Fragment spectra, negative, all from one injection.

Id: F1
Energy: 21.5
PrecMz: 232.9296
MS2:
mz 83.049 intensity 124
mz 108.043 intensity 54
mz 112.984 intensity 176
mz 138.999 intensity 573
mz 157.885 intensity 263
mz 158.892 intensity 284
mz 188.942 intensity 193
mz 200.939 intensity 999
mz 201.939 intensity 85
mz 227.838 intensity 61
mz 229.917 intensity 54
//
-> Reads as inorganic or metal-containing ion. The spectrum may be mixed. It comes off at 37.0 min.

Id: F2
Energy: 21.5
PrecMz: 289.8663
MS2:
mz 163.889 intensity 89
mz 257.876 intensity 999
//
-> Reads as inorganic or metal-containing ion. This scan alone may not settle the call. It comes off at 37.0 min.

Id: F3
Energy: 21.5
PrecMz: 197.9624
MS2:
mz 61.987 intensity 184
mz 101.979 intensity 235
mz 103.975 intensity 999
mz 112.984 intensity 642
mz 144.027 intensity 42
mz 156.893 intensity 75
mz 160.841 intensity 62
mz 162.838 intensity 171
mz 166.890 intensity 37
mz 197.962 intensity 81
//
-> Reads as inorganic or metal-containing ion. It comes off at 36.9 min.

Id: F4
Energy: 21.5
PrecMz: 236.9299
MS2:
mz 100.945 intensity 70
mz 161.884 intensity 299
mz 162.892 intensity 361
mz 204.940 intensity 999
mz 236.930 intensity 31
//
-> Reads as inorganic or metal-containing ion. It comes off at 37.0 min.

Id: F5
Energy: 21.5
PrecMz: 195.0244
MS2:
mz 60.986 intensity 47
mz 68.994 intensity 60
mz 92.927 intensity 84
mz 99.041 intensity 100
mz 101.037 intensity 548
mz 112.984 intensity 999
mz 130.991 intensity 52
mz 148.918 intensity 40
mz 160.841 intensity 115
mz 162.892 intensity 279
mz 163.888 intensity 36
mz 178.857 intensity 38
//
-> Reads as inorganic or metal-containing ion. The spectrum may be mixed. It comes off at 37.0 min.

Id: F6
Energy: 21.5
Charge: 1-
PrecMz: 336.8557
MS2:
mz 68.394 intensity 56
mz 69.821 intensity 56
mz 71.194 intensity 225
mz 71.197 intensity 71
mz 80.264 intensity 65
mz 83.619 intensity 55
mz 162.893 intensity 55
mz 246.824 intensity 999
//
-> Reads as inorganic or metal-containing ion. This scan alone may not settle the call. It comes off at 37.0 min.

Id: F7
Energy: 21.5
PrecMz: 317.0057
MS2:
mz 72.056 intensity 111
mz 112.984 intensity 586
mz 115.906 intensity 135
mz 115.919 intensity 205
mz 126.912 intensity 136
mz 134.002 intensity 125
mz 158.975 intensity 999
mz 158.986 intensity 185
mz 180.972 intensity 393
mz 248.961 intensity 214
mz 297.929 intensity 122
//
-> Reads as inorganic or metal-containing ion. It comes off at 37.0 min.

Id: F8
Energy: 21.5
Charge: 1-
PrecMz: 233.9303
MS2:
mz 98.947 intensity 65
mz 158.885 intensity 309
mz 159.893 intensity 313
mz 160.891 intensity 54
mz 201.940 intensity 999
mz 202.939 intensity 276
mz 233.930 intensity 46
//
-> Reads as inorganic or metal-containing ion. It comes off at 37.0 min.

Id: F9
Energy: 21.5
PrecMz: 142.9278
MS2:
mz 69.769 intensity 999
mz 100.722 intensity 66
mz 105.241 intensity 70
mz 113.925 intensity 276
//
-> Reads as inorganic or metal-containing ion. This scan alone may not settle the call. It comes off at 37.0 min.

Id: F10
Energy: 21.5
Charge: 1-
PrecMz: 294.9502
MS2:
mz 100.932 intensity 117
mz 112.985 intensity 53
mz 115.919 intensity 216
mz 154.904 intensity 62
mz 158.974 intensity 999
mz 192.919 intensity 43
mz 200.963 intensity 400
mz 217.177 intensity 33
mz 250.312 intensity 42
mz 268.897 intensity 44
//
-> Reads as inorganic or metal-containing ion. It comes off at 37.0 min.

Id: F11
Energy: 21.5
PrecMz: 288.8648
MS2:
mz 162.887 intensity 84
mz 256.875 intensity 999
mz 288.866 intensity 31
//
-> Reads as inorganic or metal-containing ion. This scan alone may not settle the call. It comes off at 37.0 min.

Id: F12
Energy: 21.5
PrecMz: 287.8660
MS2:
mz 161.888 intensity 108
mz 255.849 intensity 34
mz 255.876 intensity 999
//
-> Reads as inorganic or metal-containing ion. This scan alone may not settle the call. It comes off at 37.0 min.

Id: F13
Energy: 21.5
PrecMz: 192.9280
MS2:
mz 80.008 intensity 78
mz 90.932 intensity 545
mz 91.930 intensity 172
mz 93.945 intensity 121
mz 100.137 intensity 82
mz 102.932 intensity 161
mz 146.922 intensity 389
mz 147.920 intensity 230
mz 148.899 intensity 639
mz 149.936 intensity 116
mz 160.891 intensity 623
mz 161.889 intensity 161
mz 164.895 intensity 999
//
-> Reads as inorganic or metal-containing ion. The spectrum may be mixed. It comes off at 37.0 min.

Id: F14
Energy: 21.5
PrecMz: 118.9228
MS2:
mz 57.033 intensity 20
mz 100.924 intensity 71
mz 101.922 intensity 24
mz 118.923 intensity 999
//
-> Reads as inorganic or metal-containing ion. This scan alone may not settle the call. The spectrum may be mixed. It comes off at 37.0 min.

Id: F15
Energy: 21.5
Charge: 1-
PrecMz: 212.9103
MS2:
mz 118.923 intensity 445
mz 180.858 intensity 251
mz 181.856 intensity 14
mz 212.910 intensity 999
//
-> Reads as inorganic or metal-containing ion. It comes off at 37.0 min.

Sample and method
Organism: Solanum lycopersicum
Instrument: Thermo Q Exactive Plus Orbitrap
Preparation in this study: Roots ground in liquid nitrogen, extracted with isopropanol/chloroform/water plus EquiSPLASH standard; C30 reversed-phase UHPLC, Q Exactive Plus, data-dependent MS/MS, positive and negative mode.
Run details: extract: isopropanol/chloroform/methanol lipid extraction; method: C30 reversed phase, negative mode; material: roots; strain: Moneymaker; treatment: control (no waterlogging)
Project: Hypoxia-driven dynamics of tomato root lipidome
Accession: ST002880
